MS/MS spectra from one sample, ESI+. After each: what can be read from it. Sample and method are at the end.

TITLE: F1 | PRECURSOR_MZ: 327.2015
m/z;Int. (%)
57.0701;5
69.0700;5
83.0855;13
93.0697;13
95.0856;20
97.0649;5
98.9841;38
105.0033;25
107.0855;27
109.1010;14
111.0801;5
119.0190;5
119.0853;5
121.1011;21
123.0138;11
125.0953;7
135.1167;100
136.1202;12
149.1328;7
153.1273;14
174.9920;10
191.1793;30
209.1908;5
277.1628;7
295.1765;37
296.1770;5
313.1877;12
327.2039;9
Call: Ion formula probably C14H31O8+. The call may need more than this one scan.
Peaks:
  57.0701 C4H9+
  69.0700 C5H9+
  83.0855 C6H11+
  93.0697 C7H9+
  95.0856 C7H11+
  97.0649 C6H9O+
  107.0855 C8H11+
  109.1010 C8H13+
  111.0801 C7H11O+
  119.0853 C9H11+
  121.1011 C9H13+
  125.0953 C8H13O+
  135.1167 C10H15+
  149.1328 C11H17+
  153.1273 C10H17O+
  327.2039 C14H31O8+ (precursor)

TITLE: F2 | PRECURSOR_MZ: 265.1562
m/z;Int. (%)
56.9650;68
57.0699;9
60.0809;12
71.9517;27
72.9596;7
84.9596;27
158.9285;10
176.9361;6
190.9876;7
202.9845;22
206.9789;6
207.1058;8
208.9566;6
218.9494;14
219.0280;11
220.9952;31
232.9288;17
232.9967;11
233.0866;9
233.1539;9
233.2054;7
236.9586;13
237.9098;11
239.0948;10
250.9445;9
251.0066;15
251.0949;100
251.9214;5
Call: Ion formula probably C14H26KO2+. This ion alone may not settle the call. Some main peaks are unassigned, so the spectrum may be mixed.

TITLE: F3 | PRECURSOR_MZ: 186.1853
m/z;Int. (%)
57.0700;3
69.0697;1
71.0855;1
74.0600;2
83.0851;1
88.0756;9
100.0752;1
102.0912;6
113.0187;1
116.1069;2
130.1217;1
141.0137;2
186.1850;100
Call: Likely undecanamide, CCCCCCCCCCC(N)=O or a close isomer (C11H23NO, [M+H]+). Likely class: Fatty Acyls.
Peaks:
  57.0700 C4H9+
  69.0697 C5H9+
  71.0855 C5H11+
  74.0600 C3H8NO+
  83.0851 C6H11+
  88.0756 C4H10NO+
  100.0752 C5H10NO+
  102.0912 C5H12NO+
  116.1069 C6H14NO+
  130.1217 C7H16NO+
  186.1850 C11H24NO+ (precursor)
Ranked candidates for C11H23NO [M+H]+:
  0.72 undecanamide, CCCCCCCCCCC(N)=O
  0.28 none of these
